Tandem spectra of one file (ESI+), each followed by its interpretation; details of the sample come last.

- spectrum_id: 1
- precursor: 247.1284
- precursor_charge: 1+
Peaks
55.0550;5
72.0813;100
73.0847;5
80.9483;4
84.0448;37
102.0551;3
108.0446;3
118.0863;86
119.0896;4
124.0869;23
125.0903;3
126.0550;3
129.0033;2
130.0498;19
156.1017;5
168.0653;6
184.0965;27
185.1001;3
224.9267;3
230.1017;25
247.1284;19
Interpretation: [M+H]+ of C10H18N2O5; best candidate, uncertain: gamma-glutamylvaline, CC(C)C(NC(=O)CCC(N)C(=O)O)C(=O)O. Likely class: Carboxylic acids and derivatives. It comes off at 0.5 min.
Annotated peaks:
  247.1284 C10H19N2O5+ (precursor)
  230.1017 C10H16NO5+ (loss of NH3)
  184.0965 C9H14NO3+ (loss of CH5NO2)
  168.0653 C8H10NO3+ (loss of C2H9NO2)
  156.1017 C8H14NO2+ (loss of C2H5NO3)
  130.0498 C5H8NO3+ (loss of C5H11NO2)
  118.0863 C5H12NO2+ (loss of C5H7NO3)
  84.0448 C4H6NO+ (loss of C6H13NO4)
  72.0813 C4H10N+ (loss of C6H9NO5)
  55.0550 C4H7+ (loss of C6H12N2O5)
Possible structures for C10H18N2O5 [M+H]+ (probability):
  gamma-glutamylvaline, CC(C)C(NC(=O)CCC(N)C(=O)O)C(=O)O (70%)
  2-amino-5-[[(1S)-1-carboxybutyl]amino]-5-oxopentanoic acid, CCCC(NC(=O)CCC(N)C(=O)O)C(=O)O (4%)
  other (26%)

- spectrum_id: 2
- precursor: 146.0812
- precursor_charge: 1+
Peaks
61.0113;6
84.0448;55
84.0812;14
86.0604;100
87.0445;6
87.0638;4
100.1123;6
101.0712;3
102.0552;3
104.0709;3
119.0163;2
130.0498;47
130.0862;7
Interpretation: Likely 4-acetamidobutanoate, CC(=O)NCCCC(=O)O (C6H11NO3, [M+H]+). Likely class: Carboxylic acids and derivatives. It comes off at 0.4 min.
Annotated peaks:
  130.0498 C5H8NO3+ (loss of CH4)
  87.0445 C4H7O2+ (loss of C2H5NO)
  86.0604 C4H8NO+ (loss of C2H4O2)
  84.0812 C5H10N+ (loss of CH2O3)
  84.0448 C4H6NO+ (loss of C2H6O2)
Possible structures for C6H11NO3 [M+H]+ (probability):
  4-acetamidobutanoate, CC(=O)NCCCC(=O)O (83%)
  other (17%)

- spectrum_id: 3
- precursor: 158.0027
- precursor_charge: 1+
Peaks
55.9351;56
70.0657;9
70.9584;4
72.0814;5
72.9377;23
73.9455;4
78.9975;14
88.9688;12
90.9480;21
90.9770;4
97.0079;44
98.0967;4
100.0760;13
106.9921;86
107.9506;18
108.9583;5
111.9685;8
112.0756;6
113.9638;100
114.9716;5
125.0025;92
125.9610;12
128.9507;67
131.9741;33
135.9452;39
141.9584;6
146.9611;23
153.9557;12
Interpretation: Reads as inorganic or metal-containing ion. A better scan would help confirm this. It comes off at 0.6 min.

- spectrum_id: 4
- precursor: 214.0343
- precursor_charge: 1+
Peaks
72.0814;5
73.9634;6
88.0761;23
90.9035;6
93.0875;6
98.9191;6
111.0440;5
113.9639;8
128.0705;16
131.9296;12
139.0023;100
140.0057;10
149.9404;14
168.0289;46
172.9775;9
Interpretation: [M+H]+ of C8H7NO6; best candidate, uncertain: 5-((carboxymethyl)-carbamoyl)furan-2-carboxylic acid, O=C(O)CNC(=O)c1ccc(C(=O)O)o1. Likely class: Carboxylic acids and derivatives. It comes off at 0.6 min.
Annotated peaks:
  168.0289 C7H6NO4+ (loss of CH2O2)
  111.0440 C6H7O2+ (loss of C2HNO4)
Possible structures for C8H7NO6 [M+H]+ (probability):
  5-((carboxymethyl)-carbamoyl)furan-2-carboxylic acid, O=C(O)CNC(=O)c1ccc(C(=O)O)o1 (65%)
  other (35%)

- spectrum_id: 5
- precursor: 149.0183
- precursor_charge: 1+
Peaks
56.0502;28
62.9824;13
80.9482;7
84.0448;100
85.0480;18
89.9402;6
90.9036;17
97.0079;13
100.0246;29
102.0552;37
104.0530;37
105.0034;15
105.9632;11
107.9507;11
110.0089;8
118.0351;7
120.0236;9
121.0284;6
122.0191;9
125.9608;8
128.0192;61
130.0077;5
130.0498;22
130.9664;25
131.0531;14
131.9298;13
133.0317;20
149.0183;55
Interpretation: Formula: undetermined. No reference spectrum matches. It comes off at 0.4 min.

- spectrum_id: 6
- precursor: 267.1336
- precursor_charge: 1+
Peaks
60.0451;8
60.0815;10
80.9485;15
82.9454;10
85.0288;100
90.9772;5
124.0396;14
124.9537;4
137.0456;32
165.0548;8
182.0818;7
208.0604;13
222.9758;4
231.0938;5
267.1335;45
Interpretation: Ion formula probably C13H19N2O4+. It comes off at 0.4 min.
Annotated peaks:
  267.1335 C13H19N2O4+ (precursor)
  208.0604 C10H10NO4+ (loss of C3H9N)
  182.0818 C9H12NO3+ (loss of C4H7NO)
  165.0548 C9H9O3+ (loss of C4H10N2O)
  124.0396 C6H6NO2+ (loss of C7H13NO2)
  85.0288 C4H5O2+ (loss of C9H14N2O2)
  60.0815 C3H10N+
  60.0451 C2H6NO+
Possible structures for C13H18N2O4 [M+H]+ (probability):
  C[N+](C)(C)CC(CC(=O)[O-])OC(=O)c1ccccn1 (in silico) (4%)
  C[N+](C)(C)CC(CC(=O)[O-])OC(=O)c1cccnc1 (in silico) (4%)
  C[N+](C)(C)CC(CC(=O)[O-])OC(=O)c1ccncc1 (in silico) (4%)
  other (88%)

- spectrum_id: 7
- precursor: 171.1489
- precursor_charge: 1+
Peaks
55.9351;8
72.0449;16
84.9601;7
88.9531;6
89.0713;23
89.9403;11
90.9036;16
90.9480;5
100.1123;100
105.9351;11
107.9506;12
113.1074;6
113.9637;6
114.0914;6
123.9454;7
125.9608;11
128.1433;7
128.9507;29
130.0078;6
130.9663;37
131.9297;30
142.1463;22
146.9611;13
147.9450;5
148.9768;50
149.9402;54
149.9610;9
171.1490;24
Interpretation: Ion C9H19N2O+, likely [M+H]+ of C9H18N2O; structure open. Some main peaks are unassigned, so the spectrum may be mixed. It comes off at 0.5 min.

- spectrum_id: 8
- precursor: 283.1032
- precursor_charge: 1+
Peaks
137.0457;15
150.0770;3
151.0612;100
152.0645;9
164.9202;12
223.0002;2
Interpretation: Ion C11H15N4O5+, likely [M+H]+ of C11H14N4O5; structure open. It comes off at 0.5 min.
Annotated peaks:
  151.0612 C6H7N4O+ (loss of C5H8O4)
  137.0457 C5H5N4O+ (loss of C6H10O4)
Possible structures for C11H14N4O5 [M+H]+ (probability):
  1-Methylinosine, Cn1cnc2c(ncn2C2OC(CO)C(O)C2O)c1=O (20%)
  6-O-methylinosine, COc1ncnc2c1ncn2C1OC(CO)C(O)C1O (15%)
  Cn1cnc(=O)c2ncn(C3OC(CO)C(O)C3O)c21 (3%)
  dehydrocoformycin, O=C1CNC=Nc2c1ncn2C1OC(CO)C(O)C1O (3%)
  other (59%)

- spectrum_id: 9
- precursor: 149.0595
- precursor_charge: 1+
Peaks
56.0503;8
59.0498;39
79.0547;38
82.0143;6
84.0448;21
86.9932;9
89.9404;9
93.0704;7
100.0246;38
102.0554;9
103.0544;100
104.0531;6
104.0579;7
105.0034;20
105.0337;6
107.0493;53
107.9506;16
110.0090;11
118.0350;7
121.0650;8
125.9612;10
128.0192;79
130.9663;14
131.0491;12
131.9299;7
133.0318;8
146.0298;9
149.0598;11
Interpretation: Ion C9H9O2+, likely [M+H]+ of C9H8O2; structure open. It comes off at 0.5 min.

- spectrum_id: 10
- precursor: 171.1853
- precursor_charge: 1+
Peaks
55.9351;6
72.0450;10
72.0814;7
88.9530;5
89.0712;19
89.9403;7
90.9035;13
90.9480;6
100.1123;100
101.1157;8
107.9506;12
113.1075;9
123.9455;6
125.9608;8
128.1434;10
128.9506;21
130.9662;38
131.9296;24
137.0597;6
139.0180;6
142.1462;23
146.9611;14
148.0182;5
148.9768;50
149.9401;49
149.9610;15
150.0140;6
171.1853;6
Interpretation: Ion C10H23N2+, likely [M+H]+ of C10H22N2; structure open. Some main peaks are unassigned, so the spectrum may be mixed. It comes off at 0.5 min.

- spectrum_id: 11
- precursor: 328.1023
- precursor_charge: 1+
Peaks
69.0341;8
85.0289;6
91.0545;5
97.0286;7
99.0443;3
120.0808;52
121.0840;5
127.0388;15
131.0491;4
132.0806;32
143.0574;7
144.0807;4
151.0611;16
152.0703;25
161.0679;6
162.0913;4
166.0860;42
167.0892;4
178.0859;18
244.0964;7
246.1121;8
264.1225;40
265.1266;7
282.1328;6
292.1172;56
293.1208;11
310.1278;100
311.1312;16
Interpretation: The ion is C14H18NO8+. It comes off at 0.5 min.

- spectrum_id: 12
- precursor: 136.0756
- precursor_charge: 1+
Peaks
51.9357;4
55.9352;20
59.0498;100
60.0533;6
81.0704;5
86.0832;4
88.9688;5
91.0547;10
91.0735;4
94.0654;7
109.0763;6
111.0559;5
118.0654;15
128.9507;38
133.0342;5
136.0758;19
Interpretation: Ion formula probably C8H10NO+. A better scan would help confirm this. It comes off at 0.5 min.
Annotated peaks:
  136.0758 C8H10NO+ (precursor)
  118.0654 C8H8N+ (loss of H2O)
  94.0654 C6H8N+ (loss of C2H2O)
  91.0547 C7H7+ (loss of CH3NO)
  81.0704 C6H9+ (loss of C2HNO)
  59.0498 C3H7O+ (loss of C5H3N)

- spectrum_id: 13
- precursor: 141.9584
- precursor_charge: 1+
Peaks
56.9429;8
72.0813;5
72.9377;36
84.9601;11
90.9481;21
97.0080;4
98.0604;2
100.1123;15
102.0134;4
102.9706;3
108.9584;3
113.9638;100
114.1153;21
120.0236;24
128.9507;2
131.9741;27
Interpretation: Reads as inorganic or metal-containing ion. It comes off at 0.4 min.

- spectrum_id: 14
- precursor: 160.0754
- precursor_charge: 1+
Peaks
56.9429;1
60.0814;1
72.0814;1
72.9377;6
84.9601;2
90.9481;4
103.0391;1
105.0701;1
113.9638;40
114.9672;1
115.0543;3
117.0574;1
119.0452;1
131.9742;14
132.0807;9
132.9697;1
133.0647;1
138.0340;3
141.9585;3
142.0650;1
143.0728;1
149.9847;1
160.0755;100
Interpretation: The ion is C10H10NO+. It comes off at 0.5 min.

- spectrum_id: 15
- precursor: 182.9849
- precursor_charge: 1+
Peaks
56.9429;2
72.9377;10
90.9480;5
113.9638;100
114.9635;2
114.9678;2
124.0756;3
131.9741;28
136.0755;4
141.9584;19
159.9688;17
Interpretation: Reads as inorganic or metal-containing ion. It comes off at 0.5 min.

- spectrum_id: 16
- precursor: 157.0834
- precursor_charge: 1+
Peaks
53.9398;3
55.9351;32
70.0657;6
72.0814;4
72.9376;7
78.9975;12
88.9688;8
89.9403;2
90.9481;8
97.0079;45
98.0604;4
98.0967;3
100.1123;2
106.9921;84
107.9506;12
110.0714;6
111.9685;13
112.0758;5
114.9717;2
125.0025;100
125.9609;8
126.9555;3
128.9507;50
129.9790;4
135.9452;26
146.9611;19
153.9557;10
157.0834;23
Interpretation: The ion is C6H14NaO3+. Another ion of the same compound would help confirm this. Some main peaks are unassigned, so the spectrum may be mixed. It comes off at 0.6 min.

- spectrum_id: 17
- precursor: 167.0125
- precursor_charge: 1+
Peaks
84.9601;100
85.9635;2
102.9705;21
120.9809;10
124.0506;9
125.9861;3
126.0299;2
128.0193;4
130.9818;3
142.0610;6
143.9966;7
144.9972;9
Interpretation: Reads as inorganic or metal-containing ion. It comes off at 0.4 min.

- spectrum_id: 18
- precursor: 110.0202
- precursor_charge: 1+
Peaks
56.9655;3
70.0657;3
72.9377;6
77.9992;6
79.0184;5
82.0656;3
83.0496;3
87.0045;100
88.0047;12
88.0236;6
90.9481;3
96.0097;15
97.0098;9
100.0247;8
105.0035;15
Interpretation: Likely magnesium adduct ion: MgC2H4N3O+. It comes off at 0.5 min.

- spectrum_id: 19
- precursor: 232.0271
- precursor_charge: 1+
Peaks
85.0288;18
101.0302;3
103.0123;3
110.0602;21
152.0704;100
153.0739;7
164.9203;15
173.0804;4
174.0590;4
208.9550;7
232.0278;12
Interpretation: Likely Paracetamol sulfate, CC(=O)Nc1ccc(OS(=O)(=O)O)cc1 (C8H9NO5S, [M+H]+). Likely class: Organic sulfuric acids and derivatives. It comes off at 0.6 min.
Annotated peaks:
  232.0278 C8H10NO5S+ (precursor)
  152.0704 C8H10NO2+ (loss of SO3)
  110.0602 C6H8NO+ (loss of C2H2O4S)
  85.0288 C4H5O2+ (loss of C4H5NO3S)
Possible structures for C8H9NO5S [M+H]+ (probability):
  Paracetamol sulfate, CC(=O)Nc1ccc(OS(=O)(=O)O)cc1 (88%)
  other (12%)

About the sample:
Species: Homo sapiens
MS platform: Q Exactive
Material: blood plasma
Dataset: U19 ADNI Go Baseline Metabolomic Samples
Tags: plasma
MassIVE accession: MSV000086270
